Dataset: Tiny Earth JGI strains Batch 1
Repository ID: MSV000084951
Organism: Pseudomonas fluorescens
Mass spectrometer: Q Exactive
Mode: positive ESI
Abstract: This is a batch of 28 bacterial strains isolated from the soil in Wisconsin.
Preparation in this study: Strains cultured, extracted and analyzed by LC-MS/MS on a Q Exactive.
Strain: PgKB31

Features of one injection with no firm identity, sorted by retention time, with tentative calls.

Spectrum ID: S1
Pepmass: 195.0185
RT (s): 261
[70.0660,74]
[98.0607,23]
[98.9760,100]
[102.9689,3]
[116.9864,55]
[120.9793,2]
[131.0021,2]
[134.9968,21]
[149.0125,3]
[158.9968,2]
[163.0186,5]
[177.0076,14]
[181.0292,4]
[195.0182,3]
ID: Likely calcium adduct ion: CaC4H11O6+. Estimated probability 0.76.

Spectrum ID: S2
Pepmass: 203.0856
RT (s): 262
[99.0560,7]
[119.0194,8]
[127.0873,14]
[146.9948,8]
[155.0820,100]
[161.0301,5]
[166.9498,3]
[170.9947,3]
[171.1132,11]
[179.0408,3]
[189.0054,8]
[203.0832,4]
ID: Ion C8H15N2O2S+, likely [M+H]+ of C8H14N2O2S; structure open. Estimated probability 0.73.
Peak assignments: 171.1132: C8H15N2O2+ (loss of S) | 155.0820: C7H11N2O2+ (loss of CH4S) | 127.0873: C6H11N2O+ (loss of C2H4OS) | 99.0560: C4H7N2O+

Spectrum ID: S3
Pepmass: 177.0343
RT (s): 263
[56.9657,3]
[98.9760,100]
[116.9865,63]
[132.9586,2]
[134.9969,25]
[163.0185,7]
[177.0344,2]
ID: Likely calcium adduct ion: CaC7H9N2O+. Estimated probability 0.73.

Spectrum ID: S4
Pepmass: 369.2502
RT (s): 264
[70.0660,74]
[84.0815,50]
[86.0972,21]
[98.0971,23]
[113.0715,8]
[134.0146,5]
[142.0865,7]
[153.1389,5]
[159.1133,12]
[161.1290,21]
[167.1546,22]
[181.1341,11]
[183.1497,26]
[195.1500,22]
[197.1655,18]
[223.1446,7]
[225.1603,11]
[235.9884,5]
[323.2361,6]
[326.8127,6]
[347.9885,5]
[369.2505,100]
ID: Ion formula probably C18H33N4O4+. Estimated probability 0.65.
Peak assignments: 369.2505: C18H33N4O4+ (precursor) | 225.1603: C12H21N2O2+ | 223.1446: C12H19N2O2+ | 197.1655: C11H21N2O+ | 195.1500: C11H19N2O+ | 183.1497: C10H19N2O+ | 181.1341: C10H17N2O+ | 167.1546: C10H19N2+ | 161.1290: C7H17N2O2+ | 159.1133: C7H15N2O2+ | 153.1389: C9H17N2+ | 142.0865: C7H12NO2+ | 113.0715: C5H9N2O+ | 98.0971: C6H12N+ | 86.0972: C5H12N+ | 84.0815: C5H10N+ | 70.0660: C4H8N+

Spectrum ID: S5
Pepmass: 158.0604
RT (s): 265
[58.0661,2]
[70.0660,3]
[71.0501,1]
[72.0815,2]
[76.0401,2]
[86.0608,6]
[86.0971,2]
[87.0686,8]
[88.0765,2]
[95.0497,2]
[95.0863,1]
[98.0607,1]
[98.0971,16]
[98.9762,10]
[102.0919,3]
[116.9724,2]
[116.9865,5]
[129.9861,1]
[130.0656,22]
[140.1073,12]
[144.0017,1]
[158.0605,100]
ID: Ion formula probably C10H8NO+.

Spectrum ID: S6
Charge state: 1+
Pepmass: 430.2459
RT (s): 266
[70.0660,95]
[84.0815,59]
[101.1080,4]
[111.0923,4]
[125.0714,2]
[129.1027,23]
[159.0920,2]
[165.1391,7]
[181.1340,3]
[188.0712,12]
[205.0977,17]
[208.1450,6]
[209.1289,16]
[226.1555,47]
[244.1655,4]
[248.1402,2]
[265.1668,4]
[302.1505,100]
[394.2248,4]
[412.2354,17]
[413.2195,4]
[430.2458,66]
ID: [M+H]+ of C22H31N5O4; probably NCCCCC(N)C(=O)N1CCCC1C(=O)NC(Cc1c[nH]c2ccccc12)C(=O)O or a near isomer. Class: Carboxylic acids and derivatives. Estimated probability 0.75.
Structure candidates for C22H31N5O4 [M+H]+, most likely first: NCCCCC(N)C(=O)N1CCCC1C(=O)NC(Cc1c[nH]c2ccccc12)C(=O)O 0.75 | not listed 0.25
Peak assignments: 430.2458: C22H32N5O4+ (precursor) | 412.2354: C22H30N5O3+ (loss of H2O) | 302.1505: C16H20N3O3+ | 244.1655: C11H22N3O3+ | 226.1555: C11H20N3O2+ | 209.1289: C11H17N2O2+ | 208.1450: C11H18N3O+ | 205.0977: C11H13N2O2+ | 188.0712: C11H10NO2+ | 165.1391: C10H17N2+ | 129.1027: C6H13N2O+ | 101.1080: C5H13N2+ | 84.0815: C5H10N+ | 70.0660: C4H8N+

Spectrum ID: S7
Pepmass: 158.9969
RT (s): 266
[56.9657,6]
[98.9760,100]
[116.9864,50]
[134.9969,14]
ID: Likely inorganic or metal-containing ion. Estimated probability 0.80.

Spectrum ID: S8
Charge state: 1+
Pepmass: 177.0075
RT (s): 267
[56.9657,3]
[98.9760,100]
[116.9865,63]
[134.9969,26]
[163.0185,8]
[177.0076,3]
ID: Likely calcium adduct ion: CaC4H9O5+. Estimated probability 0.91.

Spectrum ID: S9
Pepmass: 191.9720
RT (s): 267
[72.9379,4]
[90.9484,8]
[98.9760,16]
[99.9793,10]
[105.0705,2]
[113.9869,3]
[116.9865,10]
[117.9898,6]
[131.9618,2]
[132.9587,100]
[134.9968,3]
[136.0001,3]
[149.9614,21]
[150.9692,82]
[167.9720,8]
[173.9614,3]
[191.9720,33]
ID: Likely inorganic or metal-containing ion. Estimated probability 0.80.

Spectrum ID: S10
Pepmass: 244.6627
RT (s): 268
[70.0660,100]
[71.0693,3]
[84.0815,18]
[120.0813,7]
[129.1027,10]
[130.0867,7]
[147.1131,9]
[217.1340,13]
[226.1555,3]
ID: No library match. No formula scored well.

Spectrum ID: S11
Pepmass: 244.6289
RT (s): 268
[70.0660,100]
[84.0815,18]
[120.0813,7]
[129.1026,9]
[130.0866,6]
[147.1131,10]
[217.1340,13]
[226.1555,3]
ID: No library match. No formula scored well.

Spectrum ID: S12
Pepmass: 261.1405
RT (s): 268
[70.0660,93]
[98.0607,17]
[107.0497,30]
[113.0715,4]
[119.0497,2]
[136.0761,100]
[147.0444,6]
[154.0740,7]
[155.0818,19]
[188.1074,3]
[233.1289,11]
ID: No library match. No formula scored well. Small ions: 98.0607 C5H8NO+.

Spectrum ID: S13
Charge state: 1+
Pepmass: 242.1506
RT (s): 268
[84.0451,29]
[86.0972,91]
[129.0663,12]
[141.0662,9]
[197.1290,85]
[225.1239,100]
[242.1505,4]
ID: Tentatively CC(C)CC1NC(=O)C(CCC(N)=O)NC1=O or a related isomer (C11H19N3O3, [M+H]+). Class: Carboxylic acids and derivatives. Estimated probability 0.64.
Structure candidates for C11H19N3O3 [M+H]+, most likely first: CC(C)CC1NC(=O)C(CCC(N)=O)NC1=O 0.64 | 3-(5-butan-2-yl-3,6-dioxopiperazin-2-yl)propanamide, CCC(C)C1NC(=O)C(CCC(N)=O)NC1=O (in silico) 0.03 | not listed 0.33
Peak assignments: 242.1505: C11H20N3O3+ (precursor) | 225.1239: C11H17N2O3+ (loss of NH3) | 197.1290: C10H17N2O2+ (loss of CH3NO) | 141.0662: C6H9N2O2+ | 129.0663: C5H9N2O2+ | 86.0972: C5H12N+ | 84.0451: C4H6NO+

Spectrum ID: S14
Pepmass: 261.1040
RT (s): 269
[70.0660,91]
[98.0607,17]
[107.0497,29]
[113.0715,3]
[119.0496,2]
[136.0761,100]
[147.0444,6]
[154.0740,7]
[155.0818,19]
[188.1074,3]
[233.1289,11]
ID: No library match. No formula scored well. Small ions: 136.0761 C8H10NO+, 107.0497 C7H7O+, 98.0607 C5H8NO+. Possible markers: 136.0761 (tyrosine immonium).

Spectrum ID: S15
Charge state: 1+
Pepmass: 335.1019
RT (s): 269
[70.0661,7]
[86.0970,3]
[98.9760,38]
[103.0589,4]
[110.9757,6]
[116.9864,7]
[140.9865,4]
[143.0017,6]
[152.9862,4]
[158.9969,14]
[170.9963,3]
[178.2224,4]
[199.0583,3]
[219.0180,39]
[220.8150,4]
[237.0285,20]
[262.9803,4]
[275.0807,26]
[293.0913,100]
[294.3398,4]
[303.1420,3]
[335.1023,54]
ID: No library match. No formula scored well. Mass differences fit C2H2O to 293.0913, C2H4O2 to 275.0807.
